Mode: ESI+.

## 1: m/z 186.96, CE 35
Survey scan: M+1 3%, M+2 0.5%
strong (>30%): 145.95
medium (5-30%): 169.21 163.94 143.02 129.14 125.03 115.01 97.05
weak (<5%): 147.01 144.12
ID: Reads as inorganic or metal-containing ion. This scan alone may not settle the call. Confidence 0.78. It comes off at 25.1 min.

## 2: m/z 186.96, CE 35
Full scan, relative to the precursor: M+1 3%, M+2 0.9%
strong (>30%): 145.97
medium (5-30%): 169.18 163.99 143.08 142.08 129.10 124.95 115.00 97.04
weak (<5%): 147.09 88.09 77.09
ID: Reads as inorganic or metal-containing ion. This scan alone may not settle the call. Confidence 0.78. It comes off at 25.3 min.

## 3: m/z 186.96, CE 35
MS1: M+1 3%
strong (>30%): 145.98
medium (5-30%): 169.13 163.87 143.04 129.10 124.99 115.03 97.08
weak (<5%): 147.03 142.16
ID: Reads as inorganic or metal-containing ion. This scan alone may not settle the call. Confidence 0.78. It comes off at 24.9 min.

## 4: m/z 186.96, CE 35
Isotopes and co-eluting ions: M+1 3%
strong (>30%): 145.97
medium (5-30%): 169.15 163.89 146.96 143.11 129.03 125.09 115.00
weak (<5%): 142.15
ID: Reads as inorganic or metal-containing ion. This scan alone may not settle the call. Confidence 0.78. It comes off at 25.9 min.

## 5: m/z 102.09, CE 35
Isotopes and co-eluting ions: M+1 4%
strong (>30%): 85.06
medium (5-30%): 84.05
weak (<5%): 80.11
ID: Ion formula probably C5H12NO+. It comes off at 25.7 min.

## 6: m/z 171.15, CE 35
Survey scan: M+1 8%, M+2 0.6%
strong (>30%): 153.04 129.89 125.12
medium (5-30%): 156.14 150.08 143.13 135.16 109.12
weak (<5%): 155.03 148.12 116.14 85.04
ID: Ion formula probably C9H19N2O+. This scan alone may not settle the call. It comes off at 25.8 min.

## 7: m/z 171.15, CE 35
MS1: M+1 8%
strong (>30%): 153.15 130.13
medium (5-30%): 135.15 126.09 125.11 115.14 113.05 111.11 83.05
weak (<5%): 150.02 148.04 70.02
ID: Ion formula probably C9H19N2O+. This scan alone may not settle the call. It comes off at 25.9 min.

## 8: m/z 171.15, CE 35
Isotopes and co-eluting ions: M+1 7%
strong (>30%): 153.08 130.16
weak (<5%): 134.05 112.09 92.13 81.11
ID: Ion formula probably C9H19N2O+. This scan alone may not settle the call. It comes off at 25.7 min.

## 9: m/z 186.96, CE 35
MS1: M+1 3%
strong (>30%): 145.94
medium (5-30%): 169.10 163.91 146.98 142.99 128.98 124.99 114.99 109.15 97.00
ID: Reads as inorganic or metal-containing ion. This scan alone may not settle the call. Confidence 0.78. It comes off at 25.1 min.

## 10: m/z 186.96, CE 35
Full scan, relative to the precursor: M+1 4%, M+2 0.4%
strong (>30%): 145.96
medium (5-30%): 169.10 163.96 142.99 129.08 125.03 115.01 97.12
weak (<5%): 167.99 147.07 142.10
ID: Reads as inorganic or metal-containing ion. This scan alone may not settle the call. Confidence 0.78. It comes off at 25.9 min.

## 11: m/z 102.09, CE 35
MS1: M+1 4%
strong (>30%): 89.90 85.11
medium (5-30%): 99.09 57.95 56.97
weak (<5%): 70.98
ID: Ion formula probably C5H12NO+. It comes off at 25.2 min.

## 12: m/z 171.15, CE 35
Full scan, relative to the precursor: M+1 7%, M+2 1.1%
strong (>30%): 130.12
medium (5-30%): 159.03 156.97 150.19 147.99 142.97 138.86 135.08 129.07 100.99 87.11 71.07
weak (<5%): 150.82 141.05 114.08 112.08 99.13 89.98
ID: Ion formula probably C9H19N2O+. This scan alone may not settle the call. It comes off at 25.7 min.

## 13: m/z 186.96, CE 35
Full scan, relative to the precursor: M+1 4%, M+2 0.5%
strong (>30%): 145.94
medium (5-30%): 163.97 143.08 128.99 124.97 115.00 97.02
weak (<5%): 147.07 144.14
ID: Reads as inorganic or metal-containing ion. This scan alone may not settle the call. Confidence 0.78. It comes off at 24.9 min.

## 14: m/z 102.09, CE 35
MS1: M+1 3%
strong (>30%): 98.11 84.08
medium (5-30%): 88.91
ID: Ion formula probably C5H12NO+. It comes off at 25.2 min.

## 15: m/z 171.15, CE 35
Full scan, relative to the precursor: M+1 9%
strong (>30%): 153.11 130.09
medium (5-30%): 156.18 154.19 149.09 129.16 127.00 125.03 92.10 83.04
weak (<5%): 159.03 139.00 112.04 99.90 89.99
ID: Ion formula probably C9H19N2O+. This scan alone may not settle the call. It comes off at 25.6 min.

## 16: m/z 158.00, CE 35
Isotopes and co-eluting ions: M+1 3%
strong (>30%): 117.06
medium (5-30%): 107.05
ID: Reads as inorganic or metal-containing ion. This scan alone may not settle the call. Confidence 0.78. It comes off at 24.6 min.

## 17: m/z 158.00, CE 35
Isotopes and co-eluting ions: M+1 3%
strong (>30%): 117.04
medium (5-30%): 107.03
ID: Reads as inorganic or metal-containing ion. This scan alone may not settle the call. Confidence 0.78. It comes off at 24.6 min.

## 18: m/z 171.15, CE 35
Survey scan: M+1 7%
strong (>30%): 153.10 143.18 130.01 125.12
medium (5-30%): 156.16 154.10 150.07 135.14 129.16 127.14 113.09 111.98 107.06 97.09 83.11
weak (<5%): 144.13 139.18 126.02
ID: Ion formula probably C9H19N2O+. This scan alone may not settle the call. It comes off at 25.8 min.

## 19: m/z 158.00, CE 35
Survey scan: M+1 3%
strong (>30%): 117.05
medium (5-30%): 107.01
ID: Reads as inorganic or metal-containing ion. This scan alone may not settle the call. Confidence 0.78. It comes off at 24.7 min.

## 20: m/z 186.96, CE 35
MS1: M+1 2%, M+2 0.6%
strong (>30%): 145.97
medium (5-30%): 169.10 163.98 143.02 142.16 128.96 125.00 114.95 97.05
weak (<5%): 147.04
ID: Reads as inorganic or metal-containing ion. This scan alone may not settle the call. Confidence 0.78. It comes off at 25.0 min.

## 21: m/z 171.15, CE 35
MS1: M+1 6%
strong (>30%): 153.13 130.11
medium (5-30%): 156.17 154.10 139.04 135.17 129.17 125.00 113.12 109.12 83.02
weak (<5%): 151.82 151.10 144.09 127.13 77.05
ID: Ion formula probably C9H19N2O+. This scan alone may not settle the call. It comes off at 25.6 min.

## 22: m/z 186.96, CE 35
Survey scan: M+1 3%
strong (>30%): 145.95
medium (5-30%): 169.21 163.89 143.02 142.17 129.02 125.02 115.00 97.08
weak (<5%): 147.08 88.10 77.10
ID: Reads as inorganic or metal-containing ion. This scan alone may not settle the call. Confidence 0.78. It comes off at 25.0 min.

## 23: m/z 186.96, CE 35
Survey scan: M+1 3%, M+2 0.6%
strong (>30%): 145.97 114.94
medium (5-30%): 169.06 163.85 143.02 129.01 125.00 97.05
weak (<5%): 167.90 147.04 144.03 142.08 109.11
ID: Reads as inorganic or metal-containing ion. This scan alone may not settle the call. Confidence 0.78. It comes off at 25.2 min.

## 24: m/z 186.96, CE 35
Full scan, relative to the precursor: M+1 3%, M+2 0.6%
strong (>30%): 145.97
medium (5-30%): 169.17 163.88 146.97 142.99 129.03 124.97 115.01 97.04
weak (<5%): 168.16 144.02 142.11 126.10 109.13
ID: Reads as inorganic or metal-containing ion. This scan alone may not settle the call. Confidence 0.78. It comes off at 25.2 min.

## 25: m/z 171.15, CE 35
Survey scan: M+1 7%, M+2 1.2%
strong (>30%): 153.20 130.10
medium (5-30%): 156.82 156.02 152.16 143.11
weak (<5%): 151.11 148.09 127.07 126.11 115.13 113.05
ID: Ion formula probably C9H19N2O+. This scan alone may not settle the call. It comes off at 25.7 min.

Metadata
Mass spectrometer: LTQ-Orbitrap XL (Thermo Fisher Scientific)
This injection: blank or medium control
Data set: Physcomitrella patens metabolite analysis using stable isotopes
Accession: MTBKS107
